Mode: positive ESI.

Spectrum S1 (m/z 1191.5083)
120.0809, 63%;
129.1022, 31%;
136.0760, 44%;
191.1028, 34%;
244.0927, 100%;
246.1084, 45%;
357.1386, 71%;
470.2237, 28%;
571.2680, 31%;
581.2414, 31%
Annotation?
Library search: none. No confident formula. It comes off at 7.0 min.

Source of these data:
Sample origin: Homo sapiens
Acquired on: maXis
Study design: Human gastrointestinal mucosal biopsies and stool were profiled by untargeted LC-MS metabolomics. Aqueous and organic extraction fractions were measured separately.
Method: aqueous extract, maXis
Material: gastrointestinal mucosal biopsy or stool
Dataset: Human dataset
